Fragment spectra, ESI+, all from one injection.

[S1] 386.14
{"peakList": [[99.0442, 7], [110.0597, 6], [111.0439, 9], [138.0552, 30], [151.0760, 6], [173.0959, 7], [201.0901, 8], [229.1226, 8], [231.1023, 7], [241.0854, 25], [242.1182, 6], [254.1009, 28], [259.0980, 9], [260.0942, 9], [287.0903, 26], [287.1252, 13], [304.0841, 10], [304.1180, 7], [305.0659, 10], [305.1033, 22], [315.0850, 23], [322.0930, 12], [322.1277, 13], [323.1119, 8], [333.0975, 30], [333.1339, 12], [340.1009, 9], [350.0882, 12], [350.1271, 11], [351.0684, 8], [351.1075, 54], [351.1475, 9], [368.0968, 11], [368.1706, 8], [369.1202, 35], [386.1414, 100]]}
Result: Probably not a sample metabolite as such: calcium adduct ion, CaC12H30N2O7S+. (p = 0.68). Retention 2.2 min.

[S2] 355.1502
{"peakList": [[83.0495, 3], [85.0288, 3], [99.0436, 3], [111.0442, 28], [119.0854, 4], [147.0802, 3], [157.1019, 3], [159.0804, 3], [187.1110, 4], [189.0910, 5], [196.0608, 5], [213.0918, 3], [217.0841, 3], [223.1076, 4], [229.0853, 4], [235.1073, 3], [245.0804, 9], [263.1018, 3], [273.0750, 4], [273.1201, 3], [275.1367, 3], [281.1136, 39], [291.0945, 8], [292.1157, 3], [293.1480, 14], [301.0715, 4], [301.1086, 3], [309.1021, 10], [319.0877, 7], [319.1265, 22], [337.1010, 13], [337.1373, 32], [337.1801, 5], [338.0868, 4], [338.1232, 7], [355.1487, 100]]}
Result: By mass alone: 157.1019 C12H13+, 119.0854 C9H11+, 111.0442 C6H7O2+, 85.0288 C4H5O2+, 83.0495 C5H7O+. Retention 2.3 min.

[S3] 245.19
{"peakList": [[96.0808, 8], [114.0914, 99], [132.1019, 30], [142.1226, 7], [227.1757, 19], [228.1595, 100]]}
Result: No annotation. Retention 2.3 min.

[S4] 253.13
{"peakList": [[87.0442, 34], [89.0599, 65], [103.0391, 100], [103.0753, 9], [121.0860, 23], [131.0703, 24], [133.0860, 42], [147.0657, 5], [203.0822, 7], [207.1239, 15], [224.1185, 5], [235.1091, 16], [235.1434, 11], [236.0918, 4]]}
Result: By mass alone: 133.0860 C6H13O3+, 131.0703 C6H11O3+, 121.0860 C5H13O3+, 103.0753 C5H11O2+, 103.0391 C4H7O3+, 89.0599 C4H9O2+, 87.0442 C4H7O2+. Possible markers: 133.0860 (polyethylene glycol unit), 89.0599 (polyethylene glycol unit). Retention 2.6 min.

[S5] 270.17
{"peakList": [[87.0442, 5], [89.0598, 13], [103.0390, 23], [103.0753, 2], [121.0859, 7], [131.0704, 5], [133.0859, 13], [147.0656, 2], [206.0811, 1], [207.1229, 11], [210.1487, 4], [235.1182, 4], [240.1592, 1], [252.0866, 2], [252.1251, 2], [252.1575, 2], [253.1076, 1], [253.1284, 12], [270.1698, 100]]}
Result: By mass alone: 133.0859 C6H13O3+, 131.0704 C6H11O3+, 121.0859 C5H13O3+, 103.0753 C5H11O2+, 103.0390 C4H7O3+, 89.0598 C4H9O2+, 87.0442 C4H7O2+. Possible markers: 133.0859 (polyethylene glycol unit), 89.0598 (polyethylene glycol unit). Retention 2.6 min.

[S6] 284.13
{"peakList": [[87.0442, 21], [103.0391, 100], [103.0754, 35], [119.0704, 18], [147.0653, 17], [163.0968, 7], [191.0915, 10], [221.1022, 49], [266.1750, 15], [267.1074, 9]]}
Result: By mass alone: 119.0704 C5H11O3+, 103.0754 C5H11O2+, 103.0391 C4H7O3+, 87.0442 C4H7O2+. Retention 2.6 min.

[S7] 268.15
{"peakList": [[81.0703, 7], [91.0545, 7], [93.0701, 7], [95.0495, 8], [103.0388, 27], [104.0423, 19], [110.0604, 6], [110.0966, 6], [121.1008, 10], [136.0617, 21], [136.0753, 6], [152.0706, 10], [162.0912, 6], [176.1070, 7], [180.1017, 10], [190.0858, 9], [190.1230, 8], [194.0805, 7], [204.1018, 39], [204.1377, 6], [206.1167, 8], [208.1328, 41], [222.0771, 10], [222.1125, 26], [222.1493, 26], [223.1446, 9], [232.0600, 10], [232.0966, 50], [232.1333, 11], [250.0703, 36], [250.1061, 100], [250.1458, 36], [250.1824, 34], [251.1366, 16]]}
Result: By mass alone: 136.0617 C5H6N5+, 110.0966 C7H12N+, 110.0604 C6H8NO+, 103.0388 C4H7O3+, 95.0495 C6H7O+, 93.0701 C7H9+, 91.0545 C7H7+, 81.0703 C6H9+. Possible markers: 136.0617 (protonated adenine). Retention 2.6 min.

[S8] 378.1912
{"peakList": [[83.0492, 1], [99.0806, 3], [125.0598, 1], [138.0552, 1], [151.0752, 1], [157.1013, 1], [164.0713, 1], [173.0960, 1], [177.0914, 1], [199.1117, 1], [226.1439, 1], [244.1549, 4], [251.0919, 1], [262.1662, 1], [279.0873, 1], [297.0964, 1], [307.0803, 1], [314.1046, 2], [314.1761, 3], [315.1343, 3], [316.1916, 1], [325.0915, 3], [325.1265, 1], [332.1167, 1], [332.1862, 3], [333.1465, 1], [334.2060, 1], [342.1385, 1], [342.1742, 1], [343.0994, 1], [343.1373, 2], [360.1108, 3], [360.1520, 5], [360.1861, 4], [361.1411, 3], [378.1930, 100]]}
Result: By mass alone: 157.1013 C12H13+, 138.0552 C7H8NO2+, 125.0598 C7H9O2+, 99.0806 C6H11O+, 83.0492 C5H7O+. Retention 2.7 min.

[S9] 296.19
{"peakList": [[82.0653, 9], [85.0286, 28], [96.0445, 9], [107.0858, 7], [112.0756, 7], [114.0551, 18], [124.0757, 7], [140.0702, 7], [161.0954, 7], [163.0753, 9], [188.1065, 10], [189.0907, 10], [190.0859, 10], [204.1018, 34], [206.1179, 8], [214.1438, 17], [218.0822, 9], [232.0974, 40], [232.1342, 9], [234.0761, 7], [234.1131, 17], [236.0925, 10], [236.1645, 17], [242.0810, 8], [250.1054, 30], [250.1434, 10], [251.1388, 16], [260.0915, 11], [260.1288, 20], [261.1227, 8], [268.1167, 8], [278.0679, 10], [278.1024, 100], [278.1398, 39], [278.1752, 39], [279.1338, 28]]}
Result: By mass alone: 107.0858 C8H11+, 96.0445 C5H6NO+, 85.0286 C4H5O2+, 82.0653 C5H8N+. Retention 2.7 min.

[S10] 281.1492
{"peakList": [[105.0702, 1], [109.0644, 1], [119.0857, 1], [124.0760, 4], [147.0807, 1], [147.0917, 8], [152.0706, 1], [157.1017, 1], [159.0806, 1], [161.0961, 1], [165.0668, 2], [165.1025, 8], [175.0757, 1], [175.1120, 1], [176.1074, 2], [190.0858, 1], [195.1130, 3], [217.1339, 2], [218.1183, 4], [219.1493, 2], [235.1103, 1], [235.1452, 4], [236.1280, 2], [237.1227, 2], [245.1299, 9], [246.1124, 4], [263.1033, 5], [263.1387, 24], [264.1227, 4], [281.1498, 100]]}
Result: By mass alone: 165.1025 C9H13N2O+, 152.0706 C8H10NO2+, 147.0917 C9H11N2+, 124.0760 C7H10NO+, 119.0857 C9H11+, 105.0702 C8H9+. Retention 2.8 min.

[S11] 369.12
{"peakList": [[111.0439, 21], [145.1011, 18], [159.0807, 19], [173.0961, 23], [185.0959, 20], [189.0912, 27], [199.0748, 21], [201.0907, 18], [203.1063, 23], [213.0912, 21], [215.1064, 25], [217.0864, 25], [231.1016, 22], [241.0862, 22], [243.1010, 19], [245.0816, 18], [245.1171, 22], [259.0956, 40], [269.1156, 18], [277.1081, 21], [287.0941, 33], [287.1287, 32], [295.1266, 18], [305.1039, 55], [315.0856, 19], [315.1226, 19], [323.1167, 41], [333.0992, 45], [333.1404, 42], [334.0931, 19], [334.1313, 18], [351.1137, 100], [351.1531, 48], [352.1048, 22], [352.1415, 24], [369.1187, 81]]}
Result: By mass alone: 145.1011 C11H13+. Retention 2.8 min.

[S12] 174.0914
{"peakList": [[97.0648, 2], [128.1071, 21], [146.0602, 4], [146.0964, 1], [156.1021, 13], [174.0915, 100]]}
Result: By mass alone: 146.0964 C10H12N+. Retention 3.0 min.

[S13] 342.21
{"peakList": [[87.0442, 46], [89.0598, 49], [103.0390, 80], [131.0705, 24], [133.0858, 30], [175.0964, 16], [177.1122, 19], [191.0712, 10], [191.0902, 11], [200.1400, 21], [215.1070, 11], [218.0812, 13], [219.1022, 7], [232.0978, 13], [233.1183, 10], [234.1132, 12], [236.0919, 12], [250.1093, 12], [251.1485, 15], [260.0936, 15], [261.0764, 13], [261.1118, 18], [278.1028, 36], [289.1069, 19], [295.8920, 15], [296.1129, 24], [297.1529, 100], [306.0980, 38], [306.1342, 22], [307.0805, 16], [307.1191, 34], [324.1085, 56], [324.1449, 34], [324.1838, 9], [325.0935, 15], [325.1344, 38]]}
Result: By mass alone: 131.0705 C6H11O3+, 103.0390 C4H7O3+, 89.0598 C4H9O2+, 87.0442 C4H7O2+. Possible markers: 89.0598 (polyethylene glycol unit). Retention 3.1 min.

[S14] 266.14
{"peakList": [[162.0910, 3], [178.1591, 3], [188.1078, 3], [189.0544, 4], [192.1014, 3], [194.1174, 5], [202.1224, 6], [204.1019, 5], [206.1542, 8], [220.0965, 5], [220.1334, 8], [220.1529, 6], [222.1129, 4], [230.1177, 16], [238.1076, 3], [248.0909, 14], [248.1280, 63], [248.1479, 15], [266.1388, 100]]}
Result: Probably not a sample metabolite as such: calcium adduct ion, CaC11H25NO2Na+. (p = 0.53). Retention 3.1 min.

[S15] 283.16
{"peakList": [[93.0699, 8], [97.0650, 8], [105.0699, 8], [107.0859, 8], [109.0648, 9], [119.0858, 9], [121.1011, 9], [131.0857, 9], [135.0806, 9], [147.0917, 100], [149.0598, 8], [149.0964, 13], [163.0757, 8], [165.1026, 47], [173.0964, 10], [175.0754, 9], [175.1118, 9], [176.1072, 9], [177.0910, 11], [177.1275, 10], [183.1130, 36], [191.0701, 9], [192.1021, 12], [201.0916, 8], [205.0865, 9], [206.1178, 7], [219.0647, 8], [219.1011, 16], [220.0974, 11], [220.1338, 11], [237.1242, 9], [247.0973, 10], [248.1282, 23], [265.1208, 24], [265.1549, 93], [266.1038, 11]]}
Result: By mass alone: 165.1026 C9H13N2O+, 147.0917 C9H11N2+. Retention 3.1 min.

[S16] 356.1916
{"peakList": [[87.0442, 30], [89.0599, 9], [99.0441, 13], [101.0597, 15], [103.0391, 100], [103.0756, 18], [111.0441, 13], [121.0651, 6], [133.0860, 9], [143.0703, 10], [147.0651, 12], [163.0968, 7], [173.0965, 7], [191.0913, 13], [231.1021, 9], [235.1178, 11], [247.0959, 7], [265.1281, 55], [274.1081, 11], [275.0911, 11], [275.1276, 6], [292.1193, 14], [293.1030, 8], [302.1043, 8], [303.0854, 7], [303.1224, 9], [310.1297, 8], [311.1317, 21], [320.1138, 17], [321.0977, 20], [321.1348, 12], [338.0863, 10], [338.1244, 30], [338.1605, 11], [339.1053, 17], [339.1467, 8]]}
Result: By mass alone: 143.0703 C7H11O3+, 133.0860 C6H13O3+, 121.0651 C8H9O+, 111.0441 C6H7O2+, 103.0756 C5H11O2+, 103.0391 C4H7O3+, 101.0597 C5H9O2+, 99.0441 C5H7O2+, 89.0599 C4H9O2+, 87.0442 C4H7O2+. Retention 3.1 min.

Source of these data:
Source given for the study: environmental samples
MS platform: Q Exactive
Preparation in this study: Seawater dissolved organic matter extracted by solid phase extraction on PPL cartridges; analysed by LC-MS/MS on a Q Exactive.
Sample metadata: material: coral reef seawater dissolved organic matter; setting: coral reef; extract: PPL solid phase extraction
Dataset: Coral Reef DOM - HRAMP
Tags: Coral reef, DOM, Dissolved Organic Matter, Environmental Metabolomics
